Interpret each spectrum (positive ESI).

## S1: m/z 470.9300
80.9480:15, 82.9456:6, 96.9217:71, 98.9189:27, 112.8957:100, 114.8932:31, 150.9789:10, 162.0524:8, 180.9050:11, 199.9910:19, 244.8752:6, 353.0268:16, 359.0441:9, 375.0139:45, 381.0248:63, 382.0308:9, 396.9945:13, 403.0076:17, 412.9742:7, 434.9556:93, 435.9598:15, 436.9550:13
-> Likely inorganic or metal-containing ion. Estimated probability 0.80. It comes off at 18 s.

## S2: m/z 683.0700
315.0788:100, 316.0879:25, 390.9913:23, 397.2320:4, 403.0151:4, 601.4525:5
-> Ranked ion formulas (unconfirmed): C27H23O21+ (84% of fragment height). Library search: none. It comes off at 25 s.

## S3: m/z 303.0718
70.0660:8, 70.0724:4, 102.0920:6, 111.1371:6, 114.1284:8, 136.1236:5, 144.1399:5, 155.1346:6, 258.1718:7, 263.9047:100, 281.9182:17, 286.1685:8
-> Small ions: 102.0920 C5H12NO+, 70.0660 C4H8N+. No confident formula. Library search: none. It comes off at 87 s.

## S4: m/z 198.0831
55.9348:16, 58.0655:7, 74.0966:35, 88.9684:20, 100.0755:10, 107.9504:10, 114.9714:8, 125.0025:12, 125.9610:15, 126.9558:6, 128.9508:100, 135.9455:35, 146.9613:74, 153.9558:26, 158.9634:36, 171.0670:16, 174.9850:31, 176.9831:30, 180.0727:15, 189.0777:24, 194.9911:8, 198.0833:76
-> Precursor loses H2O to 180.0727. Small ions: 74.0966 C4H12N+. No confident formula. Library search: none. It comes off at 91 s.

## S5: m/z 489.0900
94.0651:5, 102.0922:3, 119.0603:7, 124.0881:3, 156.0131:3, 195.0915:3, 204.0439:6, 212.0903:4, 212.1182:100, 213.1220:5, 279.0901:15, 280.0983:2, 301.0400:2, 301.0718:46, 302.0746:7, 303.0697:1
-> Small ions: 119.0603 C7H7N2+, 94.0651 C6H8N+. No confident formula. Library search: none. It comes off at 114 s.

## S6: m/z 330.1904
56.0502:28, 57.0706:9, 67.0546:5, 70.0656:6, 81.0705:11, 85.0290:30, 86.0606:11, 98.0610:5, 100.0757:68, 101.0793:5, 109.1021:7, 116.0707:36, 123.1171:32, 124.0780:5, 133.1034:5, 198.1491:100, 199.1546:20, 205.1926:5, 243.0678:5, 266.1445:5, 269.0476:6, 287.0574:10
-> Precursor loses C5H8O4 to 198.1491. Ranked ion formulas (unconfirmed): C16H28NO6+ (76% of fragment height). Assuming C16H28NO6+: peaks explained: 198.1491 C11H20NO2+, 123.1171 C9H15+, 109.1021 C8H13+, 85.0290 C4H5O2+, 81.0705 C6H9+, 67.0546 C5H7+, 57.0706 C4H9+. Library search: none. It comes off at 140 s.

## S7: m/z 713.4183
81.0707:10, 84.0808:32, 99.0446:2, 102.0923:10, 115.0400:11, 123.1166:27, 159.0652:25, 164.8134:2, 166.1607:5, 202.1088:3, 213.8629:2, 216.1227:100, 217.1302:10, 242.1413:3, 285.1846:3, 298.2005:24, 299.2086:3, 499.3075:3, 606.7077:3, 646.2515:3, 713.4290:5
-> Ion formula probably C36H61N2O12+. Estimated probability 0.67. It comes off at 149 s.
Peak formulas, by exact mass: 81.0707 C6H9+ | 84.0808 C5H10N+ | 102.0923 C5H12NO+ | 123.1166 C9H15+ | 159.0652 C7H11O4+ | 216.1227 C10H18NO4+ | 298.2005 C16H28NO4+ | 713.4290 precursor

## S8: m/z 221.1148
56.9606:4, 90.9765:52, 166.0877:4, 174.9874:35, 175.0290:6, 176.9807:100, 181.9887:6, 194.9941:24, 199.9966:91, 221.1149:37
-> Ion formula probably C11H18NaO3+. This ion alone may not settle the call. Some main peaks are unassigned, so the spectrum may be mixed. It comes off at 164 s.

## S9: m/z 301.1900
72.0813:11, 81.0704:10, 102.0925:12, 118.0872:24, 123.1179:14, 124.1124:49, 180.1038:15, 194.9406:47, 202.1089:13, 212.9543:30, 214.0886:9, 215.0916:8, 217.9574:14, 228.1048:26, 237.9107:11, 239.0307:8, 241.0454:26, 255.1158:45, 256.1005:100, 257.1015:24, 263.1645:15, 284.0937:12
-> Small ions: 124.1124 C8H14N+, 123.1179 C9H15+, 118.0872 C5H12NO2+, 81.0704 C6H9+, 72.0813 C4H10N+. No confident formula. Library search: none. It comes off at 170 s.

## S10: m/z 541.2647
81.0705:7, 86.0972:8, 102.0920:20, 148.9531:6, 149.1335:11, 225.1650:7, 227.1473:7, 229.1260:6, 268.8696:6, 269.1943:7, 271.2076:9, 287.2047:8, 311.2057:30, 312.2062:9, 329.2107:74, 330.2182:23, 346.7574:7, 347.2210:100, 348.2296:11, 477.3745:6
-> Ion formula probably C27H41O11+. This ion alone may not settle the call. Estimated probability 0.66. It comes off at 192 s.
Peak formulas, by exact mass: 81.0705 C6H9+ | 149.1335 C11H17+ | 225.1650 C17H21+ | 311.2057 C14H31O7+ | 329.2107 C21H29O3+ | 330.2182 C21H30O3+• | 347.2210 C21H31O4+ | 348.2296 C21H32O4+•

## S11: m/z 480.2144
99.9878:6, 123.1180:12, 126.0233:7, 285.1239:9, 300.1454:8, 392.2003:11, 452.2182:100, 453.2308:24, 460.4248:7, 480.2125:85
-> Precursor loses CO to 452.2182. Ranked ion formulas (unconfirmed): C24H35NO7P+ (62% of fragment height). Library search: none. It comes off at 194 s.

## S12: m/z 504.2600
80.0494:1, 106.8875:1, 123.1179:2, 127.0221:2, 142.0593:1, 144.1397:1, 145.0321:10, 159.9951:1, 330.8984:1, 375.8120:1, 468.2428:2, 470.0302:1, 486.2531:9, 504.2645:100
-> Small ions: 123.1179 C9H15+, 80.0494 C5H6N+. No confident formula. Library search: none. It comes off at 231 s.

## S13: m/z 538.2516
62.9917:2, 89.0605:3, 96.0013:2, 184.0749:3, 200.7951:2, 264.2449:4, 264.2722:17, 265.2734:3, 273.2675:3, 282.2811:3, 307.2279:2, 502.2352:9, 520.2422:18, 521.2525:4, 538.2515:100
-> Precursor loses H2O to 520.2422. Small ions: 89.0605 C4H9O2+. No confident formula. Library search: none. It comes off at 243 s.

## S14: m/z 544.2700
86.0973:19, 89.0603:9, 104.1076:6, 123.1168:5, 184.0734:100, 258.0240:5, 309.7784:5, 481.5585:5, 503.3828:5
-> Small ions: 123.1168 C9H15+, 104.1076 C5H14NO+, 89.0603 C4H9O2+, 86.0973 C5H12N+. No confident formula. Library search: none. It comes off at 250 s.

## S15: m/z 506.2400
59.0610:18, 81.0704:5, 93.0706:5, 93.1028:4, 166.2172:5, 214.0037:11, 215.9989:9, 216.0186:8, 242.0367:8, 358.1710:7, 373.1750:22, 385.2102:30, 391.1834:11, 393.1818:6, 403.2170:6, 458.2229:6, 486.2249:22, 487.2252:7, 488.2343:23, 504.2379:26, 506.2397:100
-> Small ions: 93.0706 C7H9+, 81.0704 C6H9+, 59.0610 C2H7N2+. No confident formula. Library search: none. It comes off at 267 s.

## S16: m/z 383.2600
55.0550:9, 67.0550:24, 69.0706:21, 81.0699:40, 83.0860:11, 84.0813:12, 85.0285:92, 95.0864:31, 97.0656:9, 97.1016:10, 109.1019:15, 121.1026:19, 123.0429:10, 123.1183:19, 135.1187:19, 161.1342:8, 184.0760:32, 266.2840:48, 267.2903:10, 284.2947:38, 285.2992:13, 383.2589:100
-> Small ions: 109.1019 C8H13+, 97.1016 C7H13+, 97.0656 C6H9O+, 95.0864 C7H11+, 85.0285 C4H5O2+, 84.0813 C5H10N+, 83.0860 C6H11+, 81.0699 C6H9+, 69.0706 C5H9+, 67.0550 C5H7+, 55.0550 C4H7+. No confident formula. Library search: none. It comes off at 292 s.

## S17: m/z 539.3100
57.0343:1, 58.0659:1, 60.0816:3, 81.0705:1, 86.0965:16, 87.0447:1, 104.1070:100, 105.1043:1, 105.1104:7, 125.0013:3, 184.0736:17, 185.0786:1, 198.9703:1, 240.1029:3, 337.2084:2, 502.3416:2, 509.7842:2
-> Small ions: 104.1070 C5H14NO+, 86.0965 C5H12N+. No confident formula. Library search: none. It comes off at 303 s.

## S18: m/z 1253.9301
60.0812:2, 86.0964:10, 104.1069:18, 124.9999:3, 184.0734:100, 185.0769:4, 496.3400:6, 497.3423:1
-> Small ions: 104.1069 C5H14NO+, 86.0964 C5H12N+. No confident formula. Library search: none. It comes off at 306 s.

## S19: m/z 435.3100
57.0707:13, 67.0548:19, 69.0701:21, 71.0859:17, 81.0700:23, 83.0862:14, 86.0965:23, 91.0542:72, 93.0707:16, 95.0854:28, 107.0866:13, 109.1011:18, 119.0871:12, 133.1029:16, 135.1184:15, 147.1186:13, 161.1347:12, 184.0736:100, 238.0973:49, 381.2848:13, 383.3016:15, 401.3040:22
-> Small ions: 109.1011 C8H13+, 107.0866 C8H11+, 95.0854 C7H11+, 93.0707 C7H9+, 91.0542 C7H7+, 86.0965 C5H12N+, 83.0862 C6H11+, 81.0700 C6H9+, 71.0859 C5H11+, 69.0701 C5H9+, 67.0548 C5H7+, 57.0707 C4H9+. No confident formula. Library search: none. It comes off at 317 s.

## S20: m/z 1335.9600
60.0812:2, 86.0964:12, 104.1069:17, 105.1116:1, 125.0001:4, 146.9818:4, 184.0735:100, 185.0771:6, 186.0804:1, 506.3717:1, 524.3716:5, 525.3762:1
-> Small ions: 104.1069 C5H14NO+, 86.0964 C5H12N+. No confident formula. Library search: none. It comes off at 321 s.

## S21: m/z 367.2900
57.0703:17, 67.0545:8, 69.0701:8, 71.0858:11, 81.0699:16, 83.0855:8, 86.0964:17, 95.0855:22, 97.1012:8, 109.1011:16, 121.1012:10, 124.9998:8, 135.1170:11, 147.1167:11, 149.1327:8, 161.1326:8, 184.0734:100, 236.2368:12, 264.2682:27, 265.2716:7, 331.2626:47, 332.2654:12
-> Small ions: 161.1326 C12H17+, 149.1327 C11H17+, 147.1167 C11H15+, 135.1170 C10H15+, 121.1012 C9H13+, 109.1011 C8H13+, 97.1012 C7H13+, 95.0855 C7H11+, 86.0964 C5H12N+, 83.0855 C6H11+, 81.0699 C6H9+, 71.0858 C5H11+, 69.0701 C5H9+, 67.0545 C5H7+, 57.0703 C4H9+. No confident formula. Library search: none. It comes off at 323 s.

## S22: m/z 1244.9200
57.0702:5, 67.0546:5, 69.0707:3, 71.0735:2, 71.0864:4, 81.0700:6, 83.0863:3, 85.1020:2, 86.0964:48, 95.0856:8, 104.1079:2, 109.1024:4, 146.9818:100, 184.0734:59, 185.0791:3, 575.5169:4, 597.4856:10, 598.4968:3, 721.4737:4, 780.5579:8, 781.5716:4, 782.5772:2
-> Small ions: 95.0856 C7H11+, 86.0964 C5H12N+, 81.0700 C6H9+. No confident formula. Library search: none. It comes off at 327 s.

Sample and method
Species: Homo sapiens
MS platform: Q Exactive
Study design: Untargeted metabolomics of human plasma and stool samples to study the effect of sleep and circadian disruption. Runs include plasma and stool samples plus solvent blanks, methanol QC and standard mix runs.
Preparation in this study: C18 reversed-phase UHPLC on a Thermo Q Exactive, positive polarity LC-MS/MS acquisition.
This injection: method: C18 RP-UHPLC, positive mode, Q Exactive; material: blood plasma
Data set: ONR HumanStudy
Accession: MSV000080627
